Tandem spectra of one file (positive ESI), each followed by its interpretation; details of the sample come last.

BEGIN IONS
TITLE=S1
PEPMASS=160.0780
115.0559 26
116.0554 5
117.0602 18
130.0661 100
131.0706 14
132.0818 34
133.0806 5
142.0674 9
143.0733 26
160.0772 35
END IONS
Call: Tentatively quinolin-4-ylmethanol, OCc1ccnc2ccccc12 (C10H9NO, [M+H]+). Elutes at 0.6 min.
Structure candidates for C10H9NO [M+H]+, most likely first: quinolin-4-ylmethanol, OCc1ccnc2ccccc12 (0.60); not listed (0.40)
Peaks: m/z 160.0772 C10H10NO+ precursor; m/z 132.0818 C9H10N+ (loss of CO); m/z 130.0661 C9H8N+ (loss of CH2O); m/z 115.0559 C9H7+ (loss of CH3NO)

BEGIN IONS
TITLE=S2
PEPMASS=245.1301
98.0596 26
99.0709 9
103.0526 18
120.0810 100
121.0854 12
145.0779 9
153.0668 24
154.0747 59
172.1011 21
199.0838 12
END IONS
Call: Ion C14H17N2O2+, likely [M+H]+ of C14H16N2O2; structure open. Likely class: Carboxylic acids and derivatives. Elutes at 1.6 min.
Structure candidates for C14H16N2O2 [M+H]+, most likely first: cyclo(L-Phe-D-Pro), O=C1NC(Cc2ccccc2)C(=O)N2CCCC12 (0.23); not listed (0.77)
Peaks: m/z 153.0668 C7H9N2O2+ (loss of C7H8); m/z 145.0779 C9H9N2+ (loss of C5H8O2); m/z 120.0810 C8H10N+ (loss of C6H7NO2); m/z 103.0526 C8H7+ (loss of C6H10N2O2); m/z 98.0596 C5H8NO+ (loss of C9H9NO)

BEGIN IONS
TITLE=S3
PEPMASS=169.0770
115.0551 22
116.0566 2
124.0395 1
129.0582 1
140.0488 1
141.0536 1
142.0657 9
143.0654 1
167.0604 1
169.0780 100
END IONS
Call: Tentatively Norharman, c1ccc2c(c1)[nH]c1cnccc12 (C11H8N2, [M+H]+). Likely class: Indoles and derivatives. Elutes at 1.9 min.
Structure candidates for C11H8N2 [M+H]+, most likely first: Norharman, c1ccc2c(c1)[nH]c1cnccc12 (0.58); 5-Carboline, c1ccc2c(c1)[nH]c1ccncc12 (0.05); not listed (0.37)
Peaks: m/z 169.0780 C11H9N2+ precursor; m/z 142.0657 C10H8N+ (loss of HCN); m/z 140.0488 C10H6N+ (loss of CH3N); m/z 115.0551 C9H7+ (loss of C2H2N2)

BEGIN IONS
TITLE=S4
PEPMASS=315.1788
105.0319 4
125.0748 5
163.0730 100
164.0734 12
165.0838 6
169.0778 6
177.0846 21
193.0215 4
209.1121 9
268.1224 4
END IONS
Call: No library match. Formula: undetermined. Elutes at 2.1 min.

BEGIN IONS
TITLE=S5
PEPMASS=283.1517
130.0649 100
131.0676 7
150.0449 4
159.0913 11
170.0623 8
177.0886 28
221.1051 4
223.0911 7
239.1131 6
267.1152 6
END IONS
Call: Best ion formula, uncertain: C11H19N6O3+. This ion alone may not settle the call. Elutes at 2.3 min.
Peaks: m/z 239.1131 C10H15N4O3+ (loss of CH4N2); m/z 221.1051 C10H13N4O2+ (loss of CH6N2O)

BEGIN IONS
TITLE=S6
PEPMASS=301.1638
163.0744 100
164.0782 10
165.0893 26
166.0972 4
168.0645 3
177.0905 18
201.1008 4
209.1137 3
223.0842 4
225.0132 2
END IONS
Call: Ion C11H21N6O4+, likely [M+H]+ of C11H20N6O4; structure open. This scan alone may not settle the call. Elutes at 2.5 min.
Structure candidates, most likely first: COCNc1nc(N(CO)COC)nc(N(CO)COC)n1 as [M+H-H2O]+ (0.15); COCNc1nc(NC(C)=O)nc(N(COC)COC)n1 as [M+H]+ (0.06); COCN(CO)c1nc(NCO)nc(N(COC)COC)n1 as [M+H-H2O]+ (0.05); COCNc1nc(N(C)COC)nc(N(C=O)COC)n1 as [M+H]+ (0.03); not listed (0.71)

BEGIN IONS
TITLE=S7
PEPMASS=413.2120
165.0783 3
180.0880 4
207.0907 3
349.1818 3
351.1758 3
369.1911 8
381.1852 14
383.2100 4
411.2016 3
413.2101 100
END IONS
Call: [M+Na]+ of C15H30N6O6, probably Hexa(methoxymethyl)melamine, COCN(COC)c1nc(N(COC)COC)nc(N(COC)COC)n1. Elutes at 2.8 min.
Peaks: m/z 413.2101 C15H30N6NaO6+ precursor; m/z 381.1852 C14H26N6NaO5+ (loss of CH4O); m/z 165.0783 C7H9N4O+

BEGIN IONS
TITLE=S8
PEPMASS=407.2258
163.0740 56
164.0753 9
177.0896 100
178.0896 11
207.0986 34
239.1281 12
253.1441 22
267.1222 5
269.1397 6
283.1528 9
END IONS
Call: Ion C15H31N6O7+, likely [M+H]+ of C15H30N6O7; structure open. Elutes at 3.0 min.
Structure candidates for C15H30N6O7 [M+H]+, most likely first: COCOCN(COC)c1nc(N(CO)COC)nc(N(COC)COC)n1 (0.49); not listed (0.51)

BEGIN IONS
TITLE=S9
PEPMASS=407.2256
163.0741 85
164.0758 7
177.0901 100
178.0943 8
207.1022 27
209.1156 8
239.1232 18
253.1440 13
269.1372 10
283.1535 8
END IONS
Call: Ion C15H31N6O7+, likely [M+H]+ of C15H30N6O7; structure open. This scan alone may not settle the call. Elutes at 3.0 min.
Structure candidates for C15H30N6O7 [M+H]+, most likely first: COCOCN(COC)c1nc(N(CO)COC)nc(N(COC)COC)n1 (0.31); not listed (0.69)
Peaks: m/z 239.1232 C8H19N2O6+ (loss of C7H12N4O)

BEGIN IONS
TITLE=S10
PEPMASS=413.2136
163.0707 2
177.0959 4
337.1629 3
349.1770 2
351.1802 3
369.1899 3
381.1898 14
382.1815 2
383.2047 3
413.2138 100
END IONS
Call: Tentatively Hexa(methoxymethyl)melamine, COCN(COC)c1nc(N(COC)COC)nc(N(COC)COC)n1 (C15H30N6O6, [M+Na]+). Elutes at 3.2 min.
Structure candidates for C15H30N6O6 [M+Na]+, most likely first: Hexa(methoxymethyl)melamine, COCN(COC)c1nc(N(COC)COC)nc(N(COC)COC)n1 (0.68); not listed (0.32)
Peaks: m/z 413.2138 C15H30N6NaO6+ precursor; m/z 383.2047 C14H28N6NaO5+ (loss of CH2O); m/z 381.1898 C14H26N6NaO5+ (loss of CH4O); m/z 349.1770 C10H26N6NaO6+ (loss of C5H4)

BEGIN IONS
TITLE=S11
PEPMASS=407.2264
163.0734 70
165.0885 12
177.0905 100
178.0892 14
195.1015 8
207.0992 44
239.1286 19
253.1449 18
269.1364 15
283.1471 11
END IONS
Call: Ion C15H31N6O7+, likely [M+H]+ of C15H30N6O7; structure open. Elutes at 3.4 min.
Structure candidates for C15H30N6O7 [M+H]+, most likely first: COCOCN(COC)c1nc(N(CO)COC)nc(N(COC)COC)n1 (0.49); not listed (0.51)
Peaks: m/z 283.1471 C10H23N2O7+ (loss of C5H8N4); m/z 195.1015 C11H15O3+

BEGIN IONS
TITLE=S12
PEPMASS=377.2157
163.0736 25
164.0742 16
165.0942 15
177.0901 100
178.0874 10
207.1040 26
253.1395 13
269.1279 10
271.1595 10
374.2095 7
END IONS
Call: [M+H]+ of C14H28N6O6, probably COCN(CO)c1nc(N(COC)COC)nc(N(COC)COC)n1. Elutes at 3.4 min.
Structure candidates for C14H28N6O6 [M+H]+, most likely first: COCN(CO)c1nc(N(COC)COC)nc(N(COC)COC)n1 (0.81); not listed (0.19)
Peaks: m/z 271.1595 C8H23N4O6+ (loss of C6H6N2); m/z 269.1279 C11H17N4O4+ (loss of C3H12N2O2); m/z 253.1395 C9H21N2O6+ (loss of C5H8N4); m/z 178.0874 C10H12NO2+ (loss of C4H17N5O4); m/z 163.0736 C6H7N6+

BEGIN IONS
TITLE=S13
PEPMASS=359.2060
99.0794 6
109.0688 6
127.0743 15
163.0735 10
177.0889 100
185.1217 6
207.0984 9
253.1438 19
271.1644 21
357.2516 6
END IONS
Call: Tentatively COCN(CO)c1nc(N(COC)COC)nc(N(COC)COC)n1 or a related isomer (C14H28N6O6, [M+H-H2O]+). Elutes at 3.5 min.
Structure candidates for C14H28N6O6 [M+H-H2O]+, most likely first: COCN(CO)c1nc(N(COC)COC)nc(N(COC)COC)n1 (0.21); not listed (0.79)
Peaks: m/z 253.1438 C10H17N6O2+ (loss of C4H10O3); m/z 207.0984 C7H15N2O5+ (loss of C7H12N4); m/z 163.0735 C6H7N6+ (loss of C8H20O5); m/z 99.0794 C6H11O+

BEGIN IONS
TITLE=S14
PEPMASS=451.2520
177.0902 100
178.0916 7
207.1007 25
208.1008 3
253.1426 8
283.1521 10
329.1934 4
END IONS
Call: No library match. Formula candidates: C21H40O8P+ (score 0.11, explains 100%). Elutes at 3.6 min.

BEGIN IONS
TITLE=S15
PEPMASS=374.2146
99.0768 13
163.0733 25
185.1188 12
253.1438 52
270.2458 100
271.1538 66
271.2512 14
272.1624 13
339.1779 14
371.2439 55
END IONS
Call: Best ion formula, uncertain: C18H32NO7+. Elutes at 3.8 min.
Peaks: m/z 339.1779 C18H27O6+ (loss of H2O + NH3); m/z 271.1538 C14H23O5+ (loss of C4H9NO2); m/z 253.1438 C14H21O4+ (loss of C4H11NO3); m/z 185.1188 C10H17O3+ (loss of C8H15NO4)

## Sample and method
Study organism: Actinomyces
Instrument: micrOTOF-Q II
Sample: treatment: monoculture
Title: Marine Actinos including LomC and Lym standards
